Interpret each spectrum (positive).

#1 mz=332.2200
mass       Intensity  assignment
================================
56.050     37
59.047     35
70.066     93         C4H8N+
72.081     192        C4H10N+
74.060     60         C3H8NO+
84.045     90         C4H6NO+
84.081     95         C5H10N+
86.097     389        C5H12N+
101.071    78         C4H9N2O+
110.072    48         C5H8N3+
117.090    43
120.081    49         C8H10N+
128.107    67         C7H14NO+
129.103    68         C6H13N2O+
159.077    44         C6H11N2O3+
173.129    999        C8H17N2O2+
187.144    85         C9H19N2O2+
201.124    209        C9H17N2O3+
202.073    44
Annotation?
Ion C15H30N3O5+, likely [M+H]+ of C15H29N3O5; structure open. Estimated probability 0.97. Elutes at 1.8 min.
Chance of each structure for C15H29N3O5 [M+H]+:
- Thr-Val-Leu, CC(C)CC(NC(=O)C(NC(=O)C(N)C(C)O)C(C)C)C(=O)O 0.20
- Thr-Val-Ile, CCC(C)C(NC(=O)C(NC(=O)C(N)C(C)O)C(C)C)C(=O)O 0.14
- not listed 0.66

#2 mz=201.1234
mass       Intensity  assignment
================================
56.050     20
60.045     296        C2H6NO+
69.070     31
72.081     170        C4H10N+
74.060     103        C3H8NO+
74.097     29
75.100     20
84.045     24
84.960     21
86.097     999        C5H12N+
87.055     195        C3H7N2O+
101.071    82         C4H9N2O+
105.066    25
110.096    21
128.107    210        C7H14NO+ (loss of C2H3NO2)
156.102    29
173.094    23
173.129    625        C8H17N2O2+ (loss of CO)
Annotation?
Ion C9H17N2O3+, likely [M+H]+ of C9H16N2O3; structure open. Estimated probability 0.87. Elutes at 1.9 min.
Chance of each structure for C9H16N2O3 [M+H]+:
- Cyclo-(Ile-Ser), CCC(C)C1NC(=O)C(CO)NC1=O 0.29
- CC(C)CC1N=C(O)C(CO)N=C1O 0.19
- not listed 0.52

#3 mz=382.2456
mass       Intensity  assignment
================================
70.066     312        C4H8N+
72.081     206        C4H10N+
74.061     49         C3H8NO+
78.978     50
84.045     100        C4H6NO+
84.081     241        C5H10N+
86.097     598        C5H12N+
102.056    46         C4H8NO2+
110.071    999        C5H8N3+
120.081    66         C8H10N+
127.087    39
129.102    247        C6H13N2O+
130.087    52
136.077    52         C8H10NO+
141.144    42
173.128    104        C8H17N2O2+
178.134    89         C10H16N3+
223.155    315        C11H19N4O+
251.150    386        C12H19N4O2+
382.251    59
Best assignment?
Tentatively CCC(C)C(NC(=O)C(Cc1cnc[nH]1)NC(=O)C(N)CC(C)C)C(=O)O or a related isomer (C18H31N5O4, [M+H]+). Class: Polypeptides. Estimated probability 0.52. Elutes at 1.9 min.

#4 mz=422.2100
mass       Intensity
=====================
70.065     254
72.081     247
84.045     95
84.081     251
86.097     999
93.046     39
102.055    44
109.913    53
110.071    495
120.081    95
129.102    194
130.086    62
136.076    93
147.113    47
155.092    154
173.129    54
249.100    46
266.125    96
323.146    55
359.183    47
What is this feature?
By mass alone: 173.129 C8H17N2O2+, 155.092 C6H11N4O+, 136.076 C8H10NO+, 130.086 C6H12NO2+, 129.102 C6H13N2O+, 120.081 C8H10N+, 110.071 C5H8N3+, 86.097 C5H12N+, 84.081 C5H10N+, 84.045 C4H6NO+, 72.081 C4H10N+, 70.065 C4H8N+. Formula: undetermined. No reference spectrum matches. Elutes at 2.0 min.

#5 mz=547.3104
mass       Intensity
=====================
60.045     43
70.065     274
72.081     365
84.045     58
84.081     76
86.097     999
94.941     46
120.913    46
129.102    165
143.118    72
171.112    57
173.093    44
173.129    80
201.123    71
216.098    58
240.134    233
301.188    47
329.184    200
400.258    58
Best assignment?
By mass alone: 129.102 C6H13N2O+, 86.097 C5H12N+, 84.081 C5H10N+, 84.045 C4H6NO+, 72.081 C4H10N+, 70.065 C4H8N+. Formula: undetermined. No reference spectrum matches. Elutes at 2.1 min.

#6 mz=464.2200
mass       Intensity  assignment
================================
56.050     61         C3H6N+
60.045     45         C2H6NO+
70.066     592        C4H8N+
72.081     188        C4H10N+
84.045     109        C4H6NO+
84.081     277        C5H10N+
86.097     999        C5H12N+
87.055     34
102.055    124        C4H8NO2+
104.053    140        C4H10NS+
110.071    156        C5H8N3+
120.081    173        C8H10N+
129.066    40
129.102    291        C6H13N2O+
130.087    49         C6H12NO2+
136.076    62         C8H10NO+
147.113    93         C6H15N2O2+
148.060    32
150.058    55         C5H12NO2S+
156.077    34
171.113    53         C8H15N2O2+
173.129    52         C8H17N2O2+
174.087    100        C6H12N3O3+
184.072    97         C7H10N3O3+
197.128    35
199.108    44         C9H15N2O3+
201.123    38
202.082    135        C7H12N3O4+
203.102    42         C8H15N2O4+
215.139    33
217.134    58         C13H17N2O+
238.117    34
263.144    40
297.156    123        C13H21N4O4+
315.165    116
318.166    35
What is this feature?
Ion C18H34N5O7S+, likely [M+H]+ of C18H33N5O7S; structure open. Estimated probability 0.80. Elutes at 2.1 min.
Chance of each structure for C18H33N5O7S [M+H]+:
- CCC(C)C(NC(=O)C(CO)NC(=O)C(N)CC(N)=O)C(=O)NC(CCSC)C(=O)O (in silico) 0.10
- CSCCC(NC(=O)C(CC(C)C)NC(=O)C(CO)NC(=O)C(N)CC(N)=O)C(=O)O (in silico) 0.06
- not listed 0.84

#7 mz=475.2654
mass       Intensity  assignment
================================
70.066     363        C4H8N+
72.081     282        C4H10N+
74.060     62         C3H8NO+
84.045     135        C4H6NO+
84.081     312        C5H10N+
86.097     999        C5H12N+
88.039     37
101.071    60         C4H9N2O+
102.055    75         C4H8NO2+
110.071    56         C5H8N3+
113.071    63         C5H9N2O+
116.071    38
120.081    52         C8H10N+
129.102    492        C6H13N2O+
130.050    44         C5H8NO3+
130.086    79         C6H12NO2+
131.081    40
135.175    33
136.076    75         C8H10NO+
147.114    41
148.060    39
159.076    53         C6H11N2O3+
173.128    41         C8H17N2O2+
175.119    57         C6H15N4O2+
187.144    141        C9H19N2O2+
199.181    143        C11H23N2O+
215.140    78         C10H19N2O3+
226.120    47
227.176    39
246.182    51         C11H24N3O3+
249.094    263        C6H13N6O5+
316.175    37
362.182    279
374.164    34
457.528    36
475.269    402        C21H36N6NaO5+ precursor
Best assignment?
Ion C21H36N6NaO5+, likely [M+Na]+ of C21H36N6O5; structure open. This ion alone may not settle the call. Estimated probability 0.70. Elutes at 2.1 min.

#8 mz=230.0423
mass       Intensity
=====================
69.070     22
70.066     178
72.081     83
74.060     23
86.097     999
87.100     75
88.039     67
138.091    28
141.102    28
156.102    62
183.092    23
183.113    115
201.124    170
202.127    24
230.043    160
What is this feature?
The ion is C10H9NNaO4+. This ion alone may not settle the call. Some main peaks are unassigned, so the spectrum may be mixed. Elutes at 2.1 min.

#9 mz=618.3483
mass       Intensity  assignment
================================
55.055     31
67.996     23
70.066     179        C4H8N+
72.081     262        C4H10N+
74.061     33
84.045     57         C4H6NO+
84.081     53         C5H10N+
86.097     999        C5H12N+
101.071    47         C4H9N2O+
102.055    61         C4H8NO2+
104.052    28
113.070    29
120.065    45         C4H10NO3+
129.102    109        C6H13N2O+
141.066    36
165.918    27
179.100    25
183.027    32
185.166    36
212.103    38
228.133    61
230.114    130        C9H16N3O4+
231.098    123
248.124    102        C9H18N3O5+
254.150    348        C12H20N3O3+
272.161    61         C12H22N3O4+
299.986    26
Which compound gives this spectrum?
Tentative composition C26H48N7O10+. Estimated probability 0.75. Elutes at 2.2 min.
Chance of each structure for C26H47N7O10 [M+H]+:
- CC(C)CC(NC(=O)C(NC(=O)CN)C(C)O)C(=O)NC(C(=O)NC(CCC(N)=O)C(=O)NC(C(=O)O)C(C)O)C(C)C (in silico) 0.12
- not listed 0.88

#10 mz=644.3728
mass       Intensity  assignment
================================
70.066     486        C4H8N+
72.081     39
83.042     43
84.081     203        C5H10N+
86.097     999        C5H12N+
110.072    669        C5H8N3+
112.087    71         C5H10N3+
116.071    67         C5H10NO2+
129.102    58         C6H13N2O+
158.093    257        C6H12N3O2+
160.988    47
175.119    313        C6H15N4O2+
178.134    116        C10H16N3+
185.128    61         C9H17N2O2+
201.124    64         C9H17N2O3+
215.114    101        C8H15N4O3+
223.156    293        C11H19N4O+
229.118    165        C10H17N2O4+
231.098    51         C9H15N2O5+
251.151    480        C12H19N4O2+
283.061    50
337.995    45
416.262    247
522.736    55
644.379    402        C27H50N9O9+ precursor
What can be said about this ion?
Ion C27H50N9O9+, likely [M+H]+ of C27H49N9O9; structure open. A better scan would help confirm this. Estimated probability 0.81. Elutes at 2.2 min.

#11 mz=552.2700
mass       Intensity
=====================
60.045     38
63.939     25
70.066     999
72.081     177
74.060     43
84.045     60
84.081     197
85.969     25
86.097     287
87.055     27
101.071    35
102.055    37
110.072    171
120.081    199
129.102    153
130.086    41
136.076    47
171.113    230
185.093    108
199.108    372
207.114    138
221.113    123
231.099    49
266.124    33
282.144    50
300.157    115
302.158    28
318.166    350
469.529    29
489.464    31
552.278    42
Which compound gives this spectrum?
By mass alone: 129.102 C6H13N2O+, 120.081 C8H10N+, 110.072 C5H8N3+, 86.097 C5H12N+, 84.081 C5H10N+, 84.045 C4H6NO+, 72.081 C4H10N+, 70.066 C4H8N+. Formula candidates: C30H38N3O7+, score 0.20. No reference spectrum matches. Elutes at 2.2 min.

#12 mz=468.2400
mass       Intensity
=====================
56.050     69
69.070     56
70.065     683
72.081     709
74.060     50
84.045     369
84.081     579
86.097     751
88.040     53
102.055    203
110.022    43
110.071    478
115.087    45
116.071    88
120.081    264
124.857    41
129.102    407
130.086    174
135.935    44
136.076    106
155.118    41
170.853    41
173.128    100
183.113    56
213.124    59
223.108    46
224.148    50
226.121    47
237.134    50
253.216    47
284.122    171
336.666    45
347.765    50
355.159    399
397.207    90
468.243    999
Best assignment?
By mass alone: 155.118 C8H15N2O+, 136.076 C8H10NO+, 129.102 C6H13N2O+, 120.081 C8H10N+, 116.071 C5H10NO2+, 115.087 C5H11N2O+, 110.071 C5H8N3+, 102.055 C4H8NO2+, 88.040 C3H6NO2+, 86.097 C5H12N+, 84.081 C5H10N+, 84.045 C4H6NO+, 74.060 C3H8NO+, 72.081 C4H10N+, 70.065 C4H8N+, 69.070 C5H9+, 56.050 C3H6N+. Formula: undetermined. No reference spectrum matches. Elutes at 2.2 min.

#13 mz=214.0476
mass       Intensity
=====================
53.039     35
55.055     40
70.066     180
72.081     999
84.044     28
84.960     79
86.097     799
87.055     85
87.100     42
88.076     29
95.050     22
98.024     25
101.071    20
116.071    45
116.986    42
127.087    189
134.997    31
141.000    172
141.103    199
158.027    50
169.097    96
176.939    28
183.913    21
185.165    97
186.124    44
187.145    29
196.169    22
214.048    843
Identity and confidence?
Tentative composition C10H9NNaO3+. This ion alone may not settle the call. Some main peaks are unassigned, so the spectrum may be mixed. Elutes at 2.2 min.

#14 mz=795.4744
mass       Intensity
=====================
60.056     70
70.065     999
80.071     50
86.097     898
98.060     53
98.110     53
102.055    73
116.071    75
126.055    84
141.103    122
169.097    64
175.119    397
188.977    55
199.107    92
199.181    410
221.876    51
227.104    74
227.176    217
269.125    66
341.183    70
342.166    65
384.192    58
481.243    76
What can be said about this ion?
By mass alone: 141.103 C7H13N2O+, 126.055 C6H8NO2+, 116.071 C5H10NO2+, 102.055 C4H8NO2+, 98.060 C5H8NO+, 86.097 C5H12N+, 70.065 C4H8N+. Formula: undetermined. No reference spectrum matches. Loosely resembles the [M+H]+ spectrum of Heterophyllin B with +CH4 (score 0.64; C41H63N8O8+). Elutes at 2.2 min.

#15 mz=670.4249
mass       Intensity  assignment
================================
70.066     581        C4H8N+
72.081     97         C4H10N+
73.976     41
84.081     93         C5H10N+
86.097     999        C5H12N+
110.071    365        C5H8N3+
115.087    102        C5H11N2O+
116.070    75         C5H10NO2+
129.102    232        C6H13N2O+
130.051    49
140.082    96         C6H10N3O+
154.840    49
157.134    786        C8H17N2O+
158.093    97         C6H12N3O2+
175.120    74         C6H15N4O2+
181.097    54         C9H13N2O2+
185.128    488        C9H17N2O2+
255.145    342
272.172    82         C11H22N5O3+
359.257    58
660.038    51
670.423    426        C30H56N9O8+ precursor
Annotation?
Ion C30H56N9O8+, likely [M+H]+ of C30H55N9O8; structure open. Estimated probability 0.73. Elutes at 2.2 min.

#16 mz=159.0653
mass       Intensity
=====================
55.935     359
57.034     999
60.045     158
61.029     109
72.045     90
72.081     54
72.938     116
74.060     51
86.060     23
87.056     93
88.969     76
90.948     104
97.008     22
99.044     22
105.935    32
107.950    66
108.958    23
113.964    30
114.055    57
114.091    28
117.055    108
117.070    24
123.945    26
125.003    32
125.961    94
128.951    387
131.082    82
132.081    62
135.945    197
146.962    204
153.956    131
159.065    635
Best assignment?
Tentative composition C7H11O4+. Elutes at 2.3 min.

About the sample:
Organism or sample type: Mus musculus
Mass spectrometer: Q Exactive
Preparation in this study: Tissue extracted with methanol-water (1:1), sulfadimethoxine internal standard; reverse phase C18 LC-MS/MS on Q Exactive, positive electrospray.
Material: colon
Extract: methanol-water (1:1)
Method: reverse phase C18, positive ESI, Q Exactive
Data set: ABX 3D Mouse Plates 1-16
Tags: 3DMouse
Accession: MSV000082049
